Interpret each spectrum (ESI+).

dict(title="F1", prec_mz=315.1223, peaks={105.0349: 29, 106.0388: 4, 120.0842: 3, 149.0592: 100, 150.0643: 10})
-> [M+H]+ of C18H18O5, probably Diethylene glycol dibenzoate, O=C(OCCOCCOC(=O)c1ccccc1)c1ccccc1. Retention time: 135 s.
Possible structures for C18H18O5 [M+H]+ (probability): Diethylene glycol dibenzoate, O=C(OCCOCCOC(=O)c1ccccc1)c1ccccc1, p=84% | other, p=16%
Peak assignments: 105.0349 C7H5O+ benzoyl | 149.0592 C9H9O2+ (loss of C9H10O3)

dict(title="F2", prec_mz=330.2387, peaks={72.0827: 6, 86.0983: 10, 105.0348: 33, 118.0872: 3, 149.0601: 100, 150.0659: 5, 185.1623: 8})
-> C16H32N3O4+; most likely C16H31N3O4 as [M+H]+. No structure assigned. A better scan would help confirm this. Retention time: 171 s.
Possible structures for C16H31N3O4 [M+H]+ (probability): Val-Val-Ile, CCC(C)C(NC(=O)C(NC(=O)C(N)C(C)C)C(C)C)C(=O)O, p=6% | Val-Val-Leu, CC(C)CC(NC(=O)C(NC(=O)C(N)C(C)C)C(C)C)C(=O)O, p=4% | other, p=90%
Peak assignments: 105.0348 C7H5O+ | 149.0601 C9H9O2+ (loss of C7H23N3O2)

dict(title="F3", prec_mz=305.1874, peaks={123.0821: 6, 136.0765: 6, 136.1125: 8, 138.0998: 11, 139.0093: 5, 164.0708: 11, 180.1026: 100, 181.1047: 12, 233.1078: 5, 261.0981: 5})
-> Tentative composition C17H25N2O3+. A better scan would help confirm this. Retention time: 204 s.
Peak assignments: 123.0821 C8H11O+ (loss of C9H14N2O2) | 136.0765 C8H10NO+ (loss of C9H15NO2) | 136.1125 C9H14N+ (loss of C8H11NO3) | 164.0708 C9H10NO2+ (loss of C8H15NO) | 180.1026 C10H14NO2+ (loss of C7H11NO)

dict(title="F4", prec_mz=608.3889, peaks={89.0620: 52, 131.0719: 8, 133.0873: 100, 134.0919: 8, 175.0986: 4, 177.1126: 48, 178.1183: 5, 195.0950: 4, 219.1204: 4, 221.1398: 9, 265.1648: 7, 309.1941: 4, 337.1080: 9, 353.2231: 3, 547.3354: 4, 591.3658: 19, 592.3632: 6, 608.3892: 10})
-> [M+NH4]+ of C26H54O14, probably HO-PEG13-OH, OCCOCCOCCOCCOCCOCCOCCOCCOCCOCCOCCOCCOCCO. Likely class: Organooxygen compounds. A better scan would help confirm this. Retention time: 206 s.
Possible structures for C26H54O14 [M+NH4]+ (probability): HO-PEG13-OH, OCCOCCOCCOCCOCCOCCOCCOCCOCCOCCOCCOCCOCCO, p=79% | other, p=21%
Peak assignments: 133.0873 C6H13O3+ | 221.1398 C10H21O5+ | 265.1648 C12H25O6+ | 608.3892 C26H58NO14+ (precursor)

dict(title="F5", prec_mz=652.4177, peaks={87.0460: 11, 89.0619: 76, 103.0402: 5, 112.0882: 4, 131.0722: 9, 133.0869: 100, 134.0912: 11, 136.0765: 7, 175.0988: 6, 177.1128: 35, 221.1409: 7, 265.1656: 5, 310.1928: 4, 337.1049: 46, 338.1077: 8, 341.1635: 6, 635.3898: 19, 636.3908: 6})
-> Tentatively HO-PEG14-OH, OCCOCCOCCOCCOCCOCCOCCOCCOCCOCCOCCOCCOCCOCCO (C28H58O15, [M+NH4]+). Likely class: Organooxygen compounds. Retention time: 212 s.
Possible structures for C28H58O15 [M+NH4]+ (probability): HO-PEG14-OH, OCCOCCOCCOCCOCCOCCOCCOCCOCCOCCOCCOCCOCCOCCO, p=59% | other, p=41%
Peak assignments: 103.0402 C4H7O3+ | 133.0869 C6H13O3+ | 265.1656 C12H25O6+ | 635.3898 C28H59O15+ (loss of NH3)

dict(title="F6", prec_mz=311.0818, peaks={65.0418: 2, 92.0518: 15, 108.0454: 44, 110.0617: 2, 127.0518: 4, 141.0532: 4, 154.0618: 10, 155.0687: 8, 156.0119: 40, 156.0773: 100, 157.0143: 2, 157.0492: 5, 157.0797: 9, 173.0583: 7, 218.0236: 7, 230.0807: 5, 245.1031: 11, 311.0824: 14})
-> [M+H]+ of C12H14N4O4S, probably Sulfadimethoxine, COc1cc(NS(=O)(=O)c2ccc(N)cc2)nc(OC)n1. Likely class: Benzene and substituted derivatives. Retention time: 237 s.
Possible structures for C12H14N4O4S [M+H]+ (probability): Sulfadimethoxine, COc1cc(NS(=O)(=O)c2ccc(N)cc2)nc(OC)n1, p=79% | sulphamoprine, COc1cc(OC)nc(NS(=O)(=O)c2ccc(N)cc2)n1, p=9% | Sulfadoxine, COc1ncnc(NS(=O)(=O)c2ccc(N)cc2)c1OC, p=5% | other, p=7%
Peak assignments: 92.0518 C3H10NS+ | 108.0454 C6H6NO+ | 127.0518 C5H7N2O2+ (loss of C7H8N2O2S) | 154.0618 C6H8N3O2+ (loss of C6H7NO2S) | 156.0119 C6H6NO2S+ (loss of C6H9N3O2) | 156.0773 C6H10N3O2+ (loss of C6H5NO2S) | 157.0492 C7H9O4+ (loss of C5H6N4S) | 218.0236 C6H8N3O4S+ (loss of C6H7N) | 245.1031 C12H13N4O2+ (loss of H2O2S) | 311.0824 C12H15N4O4S+ (precursor)

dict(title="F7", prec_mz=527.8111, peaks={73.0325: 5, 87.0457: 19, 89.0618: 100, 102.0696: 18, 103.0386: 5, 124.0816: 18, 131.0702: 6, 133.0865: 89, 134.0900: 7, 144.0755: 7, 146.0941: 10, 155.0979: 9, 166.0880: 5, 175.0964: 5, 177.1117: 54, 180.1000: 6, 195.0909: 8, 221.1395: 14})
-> Fragments with one fitting formula: 144.0755 C5H10N3O2+, 87.0457 C4H7O2+. Retention time: 243 s.

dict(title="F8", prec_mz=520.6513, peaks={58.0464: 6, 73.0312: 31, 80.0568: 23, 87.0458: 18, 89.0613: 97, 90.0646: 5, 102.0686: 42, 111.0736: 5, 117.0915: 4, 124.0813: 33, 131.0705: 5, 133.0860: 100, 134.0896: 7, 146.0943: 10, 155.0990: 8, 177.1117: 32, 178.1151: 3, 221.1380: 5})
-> Fragments with one fitting formula: 89.0613 C4H9O2+, 87.0458 C4H7O2+. Commonly read as 89.0613 (polyethylene glycol unit), though other structures fit. Retention time: 263 s.

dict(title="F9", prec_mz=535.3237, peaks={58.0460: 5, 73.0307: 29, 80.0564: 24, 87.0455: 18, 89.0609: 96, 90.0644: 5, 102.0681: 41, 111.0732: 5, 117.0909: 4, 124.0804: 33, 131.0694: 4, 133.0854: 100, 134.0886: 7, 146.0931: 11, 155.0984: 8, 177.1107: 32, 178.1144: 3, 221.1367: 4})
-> Fragments with one fitting formula: 89.0609 C4H9O2+, 87.0455 C4H7O2+. Commonly read as 89.0609 (polyethylene glycol unit), though other structures fit. Retention time: 265 s.

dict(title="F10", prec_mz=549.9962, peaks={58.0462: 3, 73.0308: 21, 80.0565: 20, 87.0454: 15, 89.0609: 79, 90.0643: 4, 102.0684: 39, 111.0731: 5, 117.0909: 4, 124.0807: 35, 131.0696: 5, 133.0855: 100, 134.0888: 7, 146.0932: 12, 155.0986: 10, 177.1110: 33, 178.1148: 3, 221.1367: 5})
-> Fragments with one fitting formula: 89.0609 C4H9O2+, 87.0454 C4H7O2+. Commonly read as 89.0609 (polyethylene glycol unit), though other structures fit. Retention time: 266 s.

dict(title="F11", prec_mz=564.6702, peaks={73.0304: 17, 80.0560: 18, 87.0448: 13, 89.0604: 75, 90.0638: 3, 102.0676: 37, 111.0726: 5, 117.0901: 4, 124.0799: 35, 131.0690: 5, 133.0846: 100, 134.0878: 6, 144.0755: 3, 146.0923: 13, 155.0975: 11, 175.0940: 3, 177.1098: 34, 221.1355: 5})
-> Fragments with one fitting formula: 89.0604 C4H9O2+, 87.0448 C4H7O2+. Commonly read as 89.0604 (polyethylene glycol unit), though other structures fit. Retention time: 267 s.

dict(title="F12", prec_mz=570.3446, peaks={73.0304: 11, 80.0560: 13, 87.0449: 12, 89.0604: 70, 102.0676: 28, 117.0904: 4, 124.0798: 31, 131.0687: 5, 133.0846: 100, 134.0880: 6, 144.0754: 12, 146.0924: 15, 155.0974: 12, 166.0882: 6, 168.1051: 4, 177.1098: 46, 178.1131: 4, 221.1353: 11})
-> Fragments with one fitting formula: 144.0754 C5H10N3O2+, 89.0604 C4H9O2+, 87.0449 C4H7O2+. Commonly read as 89.0604 (polyethylene glycol unit), though other structures fit. Retention time: 267 s.

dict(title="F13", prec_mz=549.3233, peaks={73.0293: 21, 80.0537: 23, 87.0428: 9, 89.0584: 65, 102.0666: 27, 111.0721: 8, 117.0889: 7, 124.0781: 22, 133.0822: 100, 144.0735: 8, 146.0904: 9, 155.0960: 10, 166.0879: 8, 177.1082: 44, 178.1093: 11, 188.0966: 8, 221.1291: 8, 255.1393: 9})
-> Fragments with one fitting formula: 89.0584 C4H9O2+, 87.0428 C4H7O2+, 73.0293 C3H5O2+. Commonly read as 89.0584 (polyethylene glycol unit), though other structures fit. Retention time: 282 s.

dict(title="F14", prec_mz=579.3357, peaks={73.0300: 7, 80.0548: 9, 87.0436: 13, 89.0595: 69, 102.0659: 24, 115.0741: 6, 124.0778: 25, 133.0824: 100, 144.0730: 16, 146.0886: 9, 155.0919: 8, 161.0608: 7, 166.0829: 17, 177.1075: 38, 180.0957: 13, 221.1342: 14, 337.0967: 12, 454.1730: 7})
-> Fragments with one fitting formula: 89.0595 C4H9O2+, 87.0436 C4H7O2+, 73.0300 C3H5O2+. Commonly read as 89.0595 (polyethylene glycol unit), though other structures fit. Retention time: 285 s.

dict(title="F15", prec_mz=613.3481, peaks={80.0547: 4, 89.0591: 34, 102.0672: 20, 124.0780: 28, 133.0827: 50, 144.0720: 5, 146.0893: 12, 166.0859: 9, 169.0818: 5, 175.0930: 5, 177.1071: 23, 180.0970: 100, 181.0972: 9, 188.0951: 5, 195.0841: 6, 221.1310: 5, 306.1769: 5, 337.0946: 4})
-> Tentative composition C33H47N4O7+. What was isolated is the M+2 isotope of that ion. Retention time: 285 s.

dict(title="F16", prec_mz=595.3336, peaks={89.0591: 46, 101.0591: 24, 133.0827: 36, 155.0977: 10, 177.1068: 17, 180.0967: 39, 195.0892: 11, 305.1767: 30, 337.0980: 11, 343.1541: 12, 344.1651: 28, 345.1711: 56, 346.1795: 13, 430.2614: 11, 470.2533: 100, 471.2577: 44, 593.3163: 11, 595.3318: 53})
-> Fragments with one fitting formula: 89.0591 C4H9O2+. Commonly read as 89.0591 (polyethylene glycol unit), though other structures fit. Retention time: 293 s.

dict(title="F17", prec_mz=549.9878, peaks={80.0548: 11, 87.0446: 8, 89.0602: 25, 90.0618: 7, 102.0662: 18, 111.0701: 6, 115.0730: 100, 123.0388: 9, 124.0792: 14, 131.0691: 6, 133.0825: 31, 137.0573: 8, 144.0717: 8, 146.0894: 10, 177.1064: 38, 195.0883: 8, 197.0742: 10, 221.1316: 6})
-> Fragments with one fitting formula: 89.0602 C4H9O2+, 87.0446 C4H7O2+. Commonly read as 89.0602 (polyethylene glycol unit), though other structures fit. Retention time: 299 s.

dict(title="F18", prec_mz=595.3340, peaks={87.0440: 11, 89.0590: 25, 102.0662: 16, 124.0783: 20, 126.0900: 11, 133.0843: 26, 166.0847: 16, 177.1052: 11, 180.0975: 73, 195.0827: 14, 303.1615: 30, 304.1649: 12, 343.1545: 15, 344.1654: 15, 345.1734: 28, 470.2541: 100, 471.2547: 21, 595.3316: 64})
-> Fragments with one fitting formula: 89.0590 C4H9O2+, 87.0440 C4H7O2+. Commonly read as 89.0590 (polyethylene glycol unit), though other structures fit. Retention time: 304 s.

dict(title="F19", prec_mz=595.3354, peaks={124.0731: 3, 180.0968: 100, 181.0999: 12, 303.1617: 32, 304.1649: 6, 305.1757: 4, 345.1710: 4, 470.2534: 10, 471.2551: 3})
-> Tentative composition C33H45N4O6+. What was isolated is the M+2 isotope of that ion. Retention time: 320 s.

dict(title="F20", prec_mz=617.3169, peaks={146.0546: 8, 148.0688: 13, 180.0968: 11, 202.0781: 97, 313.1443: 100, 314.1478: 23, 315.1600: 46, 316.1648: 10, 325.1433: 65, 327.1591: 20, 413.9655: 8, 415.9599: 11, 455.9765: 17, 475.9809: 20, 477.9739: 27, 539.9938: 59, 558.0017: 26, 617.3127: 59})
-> Tentative composition C33H44N4NaO6+. What was isolated is the M+2 isotope of that ion. Retention time: 323 s.

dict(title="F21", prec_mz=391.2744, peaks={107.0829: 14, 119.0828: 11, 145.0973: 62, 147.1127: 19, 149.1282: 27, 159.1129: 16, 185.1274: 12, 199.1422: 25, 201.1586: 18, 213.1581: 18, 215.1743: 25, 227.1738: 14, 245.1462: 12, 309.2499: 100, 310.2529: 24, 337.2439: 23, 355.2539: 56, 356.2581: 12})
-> Neutral losses: 2 H2O to 355.2539, 3 H2O to 337.2439. Retention time: 342 s.

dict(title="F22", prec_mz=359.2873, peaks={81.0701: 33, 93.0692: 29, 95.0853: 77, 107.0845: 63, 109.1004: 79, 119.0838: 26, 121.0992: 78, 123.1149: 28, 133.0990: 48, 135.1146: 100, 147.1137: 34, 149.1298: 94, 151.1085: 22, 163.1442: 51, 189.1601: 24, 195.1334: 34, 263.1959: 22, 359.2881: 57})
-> Tentative formulas, best first: C19H39N2O4+, score 0.25. Fragments with one fitting formula: 81.0701 C6H9+. Retention time: 417 s.

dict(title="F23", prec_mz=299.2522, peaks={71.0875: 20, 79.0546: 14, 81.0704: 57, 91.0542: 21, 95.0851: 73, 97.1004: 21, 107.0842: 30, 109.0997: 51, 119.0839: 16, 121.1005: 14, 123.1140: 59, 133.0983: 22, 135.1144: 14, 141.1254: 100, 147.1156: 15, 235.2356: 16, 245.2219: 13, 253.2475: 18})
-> Neutral losses: CH2O2 to 253.2475, 3 H2O to 245.2219, CH2O2 + H2O to 235.2356. Fragments with one fitting formula: 97.1004 C7H13+, 81.0704 C6H9+, 79.0546 C6H7+. Retention time: 438 s.

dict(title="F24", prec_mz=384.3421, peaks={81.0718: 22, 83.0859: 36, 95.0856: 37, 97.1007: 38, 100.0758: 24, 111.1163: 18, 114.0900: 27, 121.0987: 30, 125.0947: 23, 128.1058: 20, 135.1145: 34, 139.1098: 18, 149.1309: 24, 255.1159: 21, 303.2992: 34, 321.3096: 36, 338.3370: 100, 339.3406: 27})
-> Neutral losses: CH2O2 to 338.3370. Fragments with one fitting formula: 111.1163 C8H15+, 97.1007 C7H13+, 83.0859 C6H11+. Retention time: 511 s.

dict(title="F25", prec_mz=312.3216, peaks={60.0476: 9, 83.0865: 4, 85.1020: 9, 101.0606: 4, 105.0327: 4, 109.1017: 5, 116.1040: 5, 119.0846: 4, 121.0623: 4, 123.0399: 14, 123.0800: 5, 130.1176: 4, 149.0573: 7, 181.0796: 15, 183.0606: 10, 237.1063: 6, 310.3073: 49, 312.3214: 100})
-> Fragments with one fitting formula: 109.1017 C8H13+, 85.1020 C6H13+, 83.0865 C6H11+. Retention time: 540 s.

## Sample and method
Source: Homo sapiens
MS platform: maXis
Preparation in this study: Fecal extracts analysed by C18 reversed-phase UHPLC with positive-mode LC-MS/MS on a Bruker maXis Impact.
Sample metadata: material: feces; time: post supplementation; method: C18 RP-UHPLC, positive mode, Bruker maXis Impact; treatment: ketone supplementation with ketogenic diet
Project: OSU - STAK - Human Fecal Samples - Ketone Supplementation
